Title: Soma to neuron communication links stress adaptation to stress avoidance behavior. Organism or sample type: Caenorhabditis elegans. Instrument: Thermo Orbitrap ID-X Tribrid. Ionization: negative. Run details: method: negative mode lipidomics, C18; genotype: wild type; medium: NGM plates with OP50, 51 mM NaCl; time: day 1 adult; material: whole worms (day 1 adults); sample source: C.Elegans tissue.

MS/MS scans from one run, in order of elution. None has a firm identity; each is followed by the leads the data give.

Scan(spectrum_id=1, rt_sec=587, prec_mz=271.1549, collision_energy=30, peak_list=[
    (87.0089,100,"C3H3O3-"),
    (213.1502,82,"C12H21O3-"),
    (59.0138,80,"C2H3O2-"),
    (271.1556,68,"C14H23O5- precursor")
])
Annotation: Tentative composition C14H23O5-. Confidence 0.62. The spectrum may be mixed.

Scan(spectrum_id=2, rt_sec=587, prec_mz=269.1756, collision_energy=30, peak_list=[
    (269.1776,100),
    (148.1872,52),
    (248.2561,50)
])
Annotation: Tentative composition C15H25O4-. A better scan would help confirm this. The spectrum may be mixed.

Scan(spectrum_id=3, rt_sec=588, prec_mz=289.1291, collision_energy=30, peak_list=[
    (59.0138,100,"C2H3O2-"),
    (59.0102,14),
    (97.0660,12,"C6H9O-"),
    (57.0346,10,"C3H5O-"),
    (58.0060,9),
    (175.0251,7,"C6H7O6-")
])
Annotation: Tentative composition C13H21O7-. A better scan would help confirm this. Confidence 0.88. The spectrum may be mixed.

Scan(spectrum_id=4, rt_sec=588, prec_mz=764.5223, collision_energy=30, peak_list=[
    (301.2170,100,"C20H29O2-"),
    (241.2171,74,"C15H29O2-"),
    (255.2329,70,"C16H31O2-"),
    (257.2272,21,"C19H29-"),
    (690.5127,14),
    (480.3098,10,"C23H47NO7P-"),
    (764.5284,10,"C43H75NO8P- precursor"),
    (168.0437,9,"C4H11NO4P-"),
    (224.0698,7,"C7H15NO5P-"),
    (241.2457,5),
    (302.2219,5),
    (255.2644,4),
    (349.7297,4),
    (145.8868,3)
])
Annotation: Tentatively CCC=CCC=CCC=CCC=CCC=CCCCC(=O)OCC(COP(=O)(O)OCCN(C)C)OC(=O)CCCCCCCCCCCCCCC or a related isomer (C43H76NO8P, [M-H]-). Confidence 0.52.
Possible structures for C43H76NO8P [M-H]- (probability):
CCC=CCC=CCC=CCC=CCC=CCCCC(=O)OC(COC(=O)CCCCCCCCCCCCCCC)COP(=O)(O)OCCN(C)C: 0.18
CCC=CCC=CCC=CCC=CCC=CCCCC(=O)OCC(COP(=O)(O)OCCN(C)C)OC(=O)CCCCCCCCCCCCCCC: 0.18
CCC=CCC=CCC=CCC=CCCCCC(=O)OCC(COP(=O)(O)OCCN(C)C)OC(=O)CCCCCCCC=CCCCCCCCC: 0.03
other: 0.61

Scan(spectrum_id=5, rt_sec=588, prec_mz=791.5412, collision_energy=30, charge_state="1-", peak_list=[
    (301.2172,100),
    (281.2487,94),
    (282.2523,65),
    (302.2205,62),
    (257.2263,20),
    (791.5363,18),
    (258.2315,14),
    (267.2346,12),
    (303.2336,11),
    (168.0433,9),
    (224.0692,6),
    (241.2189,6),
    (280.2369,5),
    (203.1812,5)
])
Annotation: Likely the lipid PE 40:6 (C45H78NO8P, [M-H]-). The selected precursor is its M+1 isotope peak. Confidence 0.84.

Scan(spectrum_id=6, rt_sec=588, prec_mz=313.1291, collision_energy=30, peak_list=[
    (59.0139,100,"C2H3O2-"),
    (91.0222,21),
    (190.0364,16),
    (251.2360,15)
])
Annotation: Tentative composition C15H21O7-. A better scan would help confirm this. Confidence 0.72. The spectrum may be mixed.

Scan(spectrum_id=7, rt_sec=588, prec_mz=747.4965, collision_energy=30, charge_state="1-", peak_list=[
    (301.2171,100,"C20H29O2-"),
    (295.2634,80,"C19H35O2-"),
    (257.2288,19),
    (110.9855,10,"CH4O4P-"),
    (296.2711,7),
    (167.0112,7,"C4H8O5P-"),
    (743.8068,7)
])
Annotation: Tentatively CCC=CCC=CCC=CCC=CCC=CCCCC(=O)OC(COC(=O)CCCCCCCC=CCCCCCCCCC)COP(=O)(O)OC or a related isomer (C43H73O8P, [M-H]-). Class: Glycerophospholipids. Confidence 0.62.
Possible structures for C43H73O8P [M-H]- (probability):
CCC=CCC=CCC=CCC=CCC=CCCCC(=O)OC(COC(=O)CCCCCCCC=CCCCCCCCCC)COP(=O)(O)OC: 0.62
CCC=CCC=CCC=CCC=CCCCCC(=O)OC(COC(=O)CCCCCCCCCC=CCC=CCCCCCC)COP(=O)(O)OC: 0.04
other: 0.34

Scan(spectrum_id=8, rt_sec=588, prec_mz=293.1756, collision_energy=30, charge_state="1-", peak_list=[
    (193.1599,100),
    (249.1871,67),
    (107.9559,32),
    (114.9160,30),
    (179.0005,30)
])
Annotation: C17H25O4-; most likely C17H26O4 as [M-H]-. No structure assigned.
